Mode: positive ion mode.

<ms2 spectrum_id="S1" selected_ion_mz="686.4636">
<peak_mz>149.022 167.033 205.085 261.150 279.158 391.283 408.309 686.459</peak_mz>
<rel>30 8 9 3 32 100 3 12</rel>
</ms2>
Tentative composition C40H64NO8+. This ion alone may not settle the call. Estimated probability 0.71. RT = 235 s

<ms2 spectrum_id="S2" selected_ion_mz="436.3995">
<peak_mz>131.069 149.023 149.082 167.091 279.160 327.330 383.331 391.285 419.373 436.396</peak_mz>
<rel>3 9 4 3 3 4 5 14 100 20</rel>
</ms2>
Losses from the precursor: NH3 to 419.373. Assigned ions: 419.373 C24H51O5+, 149.082 C6H13O4+. Ion C24H54NO5+, likely [M+NH4]+ of C24H50O5; structure open. Class: Organooxygen compounds. Estimated probability 0.71. RT = 237 s.
Possible structures for C24H50O5 [M+NH4]+ (probability): 2-[2-[2-(2-hexadecoxyethoxy)ethoxy]ethoxy]ethanol, CCCCCCCCCCCCCCCCOCCOCCOCCOCCO (0.38); other (0.62)

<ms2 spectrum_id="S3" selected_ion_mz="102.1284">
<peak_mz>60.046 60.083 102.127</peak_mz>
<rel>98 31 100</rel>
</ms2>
Tentative composition C6H16N+. RT = 234 s

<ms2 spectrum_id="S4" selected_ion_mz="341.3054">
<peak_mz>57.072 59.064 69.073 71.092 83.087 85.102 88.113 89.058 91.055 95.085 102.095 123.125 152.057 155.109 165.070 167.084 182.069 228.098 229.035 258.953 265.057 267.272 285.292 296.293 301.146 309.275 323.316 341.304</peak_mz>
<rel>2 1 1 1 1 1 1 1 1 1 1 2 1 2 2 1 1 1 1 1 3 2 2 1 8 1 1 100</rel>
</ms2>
Tentative composition C21H41O3+. This scan alone may not settle the call. RT = 219 s

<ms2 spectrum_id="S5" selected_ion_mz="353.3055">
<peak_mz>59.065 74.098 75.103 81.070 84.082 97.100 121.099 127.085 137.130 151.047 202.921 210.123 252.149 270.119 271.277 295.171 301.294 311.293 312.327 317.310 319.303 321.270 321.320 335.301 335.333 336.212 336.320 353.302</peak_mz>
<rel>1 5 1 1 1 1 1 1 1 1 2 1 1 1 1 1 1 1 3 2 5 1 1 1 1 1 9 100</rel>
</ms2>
Fragments with one fitting formula: 97.100 C7H13+, 84.082 C5H10N+, 81.070 C6H9+. Formula: undetermined. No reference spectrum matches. RT = 229 s

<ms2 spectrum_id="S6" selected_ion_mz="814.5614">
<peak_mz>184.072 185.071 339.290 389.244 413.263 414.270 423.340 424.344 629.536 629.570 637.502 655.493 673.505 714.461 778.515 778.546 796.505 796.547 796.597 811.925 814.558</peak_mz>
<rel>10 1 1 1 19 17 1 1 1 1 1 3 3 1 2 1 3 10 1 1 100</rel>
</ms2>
Losses from the precursor: H2O to 796.547. Tentative composition C44H81NO10P+. This scan alone may not settle the call. RT = 225 s

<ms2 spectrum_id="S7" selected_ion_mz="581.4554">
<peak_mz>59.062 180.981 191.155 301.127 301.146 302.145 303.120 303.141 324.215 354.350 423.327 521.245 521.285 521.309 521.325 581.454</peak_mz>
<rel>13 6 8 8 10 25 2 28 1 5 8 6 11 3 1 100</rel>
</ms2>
Tentative composition C36H62NaO4+. This ion alone may not settle the call. RT = 225 s

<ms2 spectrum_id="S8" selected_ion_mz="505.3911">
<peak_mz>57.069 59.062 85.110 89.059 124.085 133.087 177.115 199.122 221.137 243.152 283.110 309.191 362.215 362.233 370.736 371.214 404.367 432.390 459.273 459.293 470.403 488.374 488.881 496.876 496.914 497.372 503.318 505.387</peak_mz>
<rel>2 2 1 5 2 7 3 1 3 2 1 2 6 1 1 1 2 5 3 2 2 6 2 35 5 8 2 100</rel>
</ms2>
Fragments with one fitting formula: 133.087 C6H13O3+, 89.059 C4H9O2+. Commonly read as 133.087 (polyethylene glycol unit), though other structures fit. Formula: undetermined. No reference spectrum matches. RT = 225 s

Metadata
Sample origin: Mus musculus
Sample metadata: method: QTOF positive mode; material: macrophages; treatment: palmitate + oleate; genotype: wild type
Project: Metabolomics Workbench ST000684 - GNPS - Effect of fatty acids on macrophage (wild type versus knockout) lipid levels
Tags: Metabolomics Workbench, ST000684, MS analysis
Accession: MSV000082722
